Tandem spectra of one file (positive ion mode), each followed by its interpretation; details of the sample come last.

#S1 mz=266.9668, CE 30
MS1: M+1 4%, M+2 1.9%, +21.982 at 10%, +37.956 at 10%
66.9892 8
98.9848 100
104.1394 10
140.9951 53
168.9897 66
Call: Likely 2,3-Bisphosphoglyceric acid, O=C(O)C(COP(=O)(O)O)OP(=O)(O)O or a close isomer (C3H8O10P2, [M+H]+). Observed at 0.8 min.
Peak assignments: 168.9897: C3H6O6P+ | 140.9951: C2H6O5P+ | 98.9848: H4O4P+
Structure candidates for C3H8O10P2 [M+H]+, most likely first: 0.31 2,3-Bisphosphoglyceric acid, O=C(O)C(COP(=O)(O)O)OP(=O)(O)O | 0.21 1,3-Bisphosphoglyceric acid, O=C(OP(=O)(O)O)C(O)COP(=O)(O)O | 0.48 other

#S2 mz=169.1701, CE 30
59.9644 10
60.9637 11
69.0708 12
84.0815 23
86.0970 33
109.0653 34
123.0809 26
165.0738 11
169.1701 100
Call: Tentative composition C10H21N2+. This spectrum alone may not be enough to confirm it. The spectrum may be mixed. Observed at 0.9 min.

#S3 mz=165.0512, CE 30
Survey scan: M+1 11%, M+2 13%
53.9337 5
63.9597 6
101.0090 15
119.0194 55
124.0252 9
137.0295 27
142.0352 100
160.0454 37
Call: Likely magnesium adduct ion: MgC6H9N2O2+. Observed at 0.9 min.

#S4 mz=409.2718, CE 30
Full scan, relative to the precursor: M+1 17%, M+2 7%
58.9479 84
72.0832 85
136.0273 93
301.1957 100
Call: Tentative composition C22H42KO4+. This ion alone may not settle the call. Much of the strong signal is not assigned to this ion. Observed at 0.9 min.

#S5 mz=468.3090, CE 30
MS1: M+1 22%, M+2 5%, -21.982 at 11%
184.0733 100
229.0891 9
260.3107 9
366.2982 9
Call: Tentative composition C22H47NO7P+. Observed at 0.9 min.
Peak assignments: 184.0733: C5H15NO4P+

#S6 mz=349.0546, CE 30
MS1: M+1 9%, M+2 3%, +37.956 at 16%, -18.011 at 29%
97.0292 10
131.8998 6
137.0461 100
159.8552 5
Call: Likely Inosine-5'-monophosphate, O=c1nc[nH]c2c1ncn2C1OC(COP(=O)(O)O)C(O)C1O or a close isomer (C10H13N4O8P, [M+H]+). Observed at 0.9 min.
Peak assignments: 97.0292: C5H5O2+
Structure candidates for C10H13N4O8P [M+H]+, most likely first: 0.49 Inosine-5'-monophosphate, O=c1nc[nH]c2c1ncn2C1OC(COP(=O)(O)O)C(O)C1O | 0.04 O=P(O)(O)OCC1OC(n2cnc3nc(O)ncc32)C(O)C1O | 0.04 Inosine 2'-phosphate, O=c1nc[nH]c2c1ncn2C1OC(CO)C(O)C1OP(=O)(O)O | 0.43 other

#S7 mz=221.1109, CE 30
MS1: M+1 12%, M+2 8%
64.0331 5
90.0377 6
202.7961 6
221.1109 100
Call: Best structure, with high confidence: Xylazine, Cc1cccc(C)c1NC1=NCCCS1 (C12H16N2S, [M+H]+). Observed at 0.9 min.

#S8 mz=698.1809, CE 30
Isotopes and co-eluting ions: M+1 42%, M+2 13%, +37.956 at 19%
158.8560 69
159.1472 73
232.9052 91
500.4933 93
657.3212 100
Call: Tentative composition C32H37BrN5O8+. Much of the strong signal is not assigned to this ion. Observed at 0.9 min.

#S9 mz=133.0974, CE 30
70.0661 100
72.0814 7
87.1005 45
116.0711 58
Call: [M+H]+ of C5H12N2O2, probably Ornithine, NCCCC(N)C(=O)O. Likely class: Carboxylic acids and derivatives. The spectrum may be mixed. Observed at 0.9 min.
Peak assignments: 116.0711: C5H10NO2+ | 72.0814: C4H10N+ | 70.0661: C4H8N+
Structure candidates for C5H12N2O2 [M+H]+, most likely first: 0.80 Ornithine, NCCCC(N)C(=O)O | 0.20 other

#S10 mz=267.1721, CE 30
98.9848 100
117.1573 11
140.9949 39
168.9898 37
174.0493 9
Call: Tentatively Tributyl phosphate, CCCCOP(=O)(OCCCC)OCCCC or a related isomer (C12H27O4P, [M+H]+). Likely class: Organic phosphoric acids and derivatives. The spectrum may be mixed. Observed at 0.9 min.
Peak assignments: 98.9848: H4O4P+
Structure candidates for C12H27O4P [M+H]+, most likely first: 0.32 Tributyl phosphate, CCCCOP(=O)(OCCCC)OCCCC | 0.04 Triisobutyl phosphate, CC(C)COP(=O)(OCC(C)C)OCC(C)C | 0.64 other

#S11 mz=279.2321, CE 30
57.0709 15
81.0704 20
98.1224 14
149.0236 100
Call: Composition C18H31O2+; not identified further. A better scan would help confirm this. Much of the strong signal is not assigned to this ion. The spectrum may be mixed. Observed at 0.9 min.

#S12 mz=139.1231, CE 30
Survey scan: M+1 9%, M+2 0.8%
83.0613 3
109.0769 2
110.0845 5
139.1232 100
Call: Likely formula C8H14N2 ([M+H]+, ion C8H15N2+). Observed at 0.9 min.
Peak assignments: 139.1232: C8H15N2+ (precursor) | 109.0769: C6H9N2+ | 83.0613: C4H7N2+

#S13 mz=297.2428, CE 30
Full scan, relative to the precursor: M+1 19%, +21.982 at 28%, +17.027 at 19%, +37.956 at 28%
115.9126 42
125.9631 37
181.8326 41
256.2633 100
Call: Tentative composition C18H33O3+. A better scan would help confirm this. Much of the strong signal is not assigned to this ion. Observed at 0.9 min.

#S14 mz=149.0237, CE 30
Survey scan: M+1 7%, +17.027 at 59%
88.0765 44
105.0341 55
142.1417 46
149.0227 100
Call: Tentative composition C8H5O3+. A better scan would help confirm this. Observed at 0.9 min.

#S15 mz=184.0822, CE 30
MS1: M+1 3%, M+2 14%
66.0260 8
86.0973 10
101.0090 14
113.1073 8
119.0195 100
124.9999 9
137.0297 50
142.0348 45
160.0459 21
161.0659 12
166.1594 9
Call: Likely magnesium adduct ion: MgC7H14NO3+. Observed at 0.9 min.

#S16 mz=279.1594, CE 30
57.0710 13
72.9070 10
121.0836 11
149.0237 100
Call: Tentatively Diisobutyl phthalate, CC(C)COC(=O)c1ccccc1C(=O)OCC(C)C or a related isomer (C16H22O4, [M+H]+). Likely class: Benzene and substituted derivatives. The spectrum may be mixed. Observed at 1.0 min.
Peak assignments: 149.0237: C8H5O3+ | 57.0710: C4H9+
Structure candidates for C16H22O4 [M+H]+, most likely first: 0.30 Dibutyl phthalate, CCCCOC(=O)c1ccccc1C(=O)OCCCC | 0.15 Diisobutyl phthalate, CC(C)COC(=O)c1ccccc1C(=O)OCC(C)C | 0.05 MEHP, CCCCC(CC)COC(=O)c1ccccc1C(=O)O | 0.50 other

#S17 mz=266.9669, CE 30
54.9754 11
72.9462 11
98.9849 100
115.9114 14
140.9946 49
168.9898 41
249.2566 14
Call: Tentatively 2,3-Bisphosphoglyceric acid, O=C(O)C(COP(=O)(O)O)OP(=O)(O)O (C3H8O10P2, [M+H]+). A better scan would help confirm this. The spectrum may be mixed. Observed at 1.0 min.
Peak assignments: 168.9898: C3H6O6P+ | 140.9946: C2H6O5P+ | 98.9849: H4O4P+
Structure candidates for C3H8O10P2 [M+H]+, most likely first: 0.53 2,3-Bisphosphoglyceric acid, O=C(O)C(COP(=O)(O)O)OP(=O)(O)O | 0.15 1,3-Bisphosphoglyceric acid, O=C(OP(=O)(O)O)C(O)COP(=O)(O)O | 0.32 other

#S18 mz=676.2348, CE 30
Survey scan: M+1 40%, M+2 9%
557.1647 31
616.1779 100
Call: Candidate ion formulas, none certain: C43H34NO7+ (score 0.14, explains 73%); C31H38N3O14+ (score 0.13, explains 73%). Observed at 1.0 min.

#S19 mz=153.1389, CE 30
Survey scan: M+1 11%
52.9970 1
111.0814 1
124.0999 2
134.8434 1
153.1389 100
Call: Tentative composition C9H17N2+. Observed at 1.0 min.

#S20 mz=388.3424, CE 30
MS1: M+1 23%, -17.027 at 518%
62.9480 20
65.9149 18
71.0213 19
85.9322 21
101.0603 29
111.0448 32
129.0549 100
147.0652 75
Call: [M+NH4]+ of C22H42O4, probably Di(2-ethylhexyl) adipate, CCCCC(CC)COC(=O)CCCCC(=O)OCC(CC)CCCC. Observed at 1.0 min.
Peak assignments: 147.0652: C6H11O4+ | 129.0549: C6H9O3+ | 111.0448: C6H7O2+ | 101.0603: C5H9O2+
Structure candidates for C22H42O4 [M+NH4]+, most likely first: 0.89 Di(2-ethylhexyl) adipate, CCCCC(CC)COC(=O)CCCCC(=O)OCC(CC)CCCC | 0.11 other

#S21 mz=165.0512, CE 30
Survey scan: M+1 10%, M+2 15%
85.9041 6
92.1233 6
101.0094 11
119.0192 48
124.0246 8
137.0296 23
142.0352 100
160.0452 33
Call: Likely magnesium adduct ion: MgC6H9N2O2+. Observed at 1.0 min.

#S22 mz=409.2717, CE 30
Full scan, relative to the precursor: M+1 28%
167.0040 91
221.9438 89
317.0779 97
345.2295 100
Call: Composition C22H42KO4+; not identified further. This ion alone may not settle the call. Much of the strong signal is not assigned to this ion. Observed at 1.0 min.

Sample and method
Species: Homo sapiens
Acquired on: Thermo Q Exactive Orbitrap
Study design: Untargeted lipidomics of whole blood from patients with maple syrup urine disease (MSUD), MSUD patients after liver transplantation, and healthy controls. The study asks how blood lipid profiles differ between these groups.
Material: whole blood
Extract: methanol
Method: reversed-phase C18, positive mode
Clinical group: MSUD after liver transplant
Sample: chromatography: Reversed phase; Phenomenex Kinetex C18 (30 x 2.1mm,1.7um)
Project: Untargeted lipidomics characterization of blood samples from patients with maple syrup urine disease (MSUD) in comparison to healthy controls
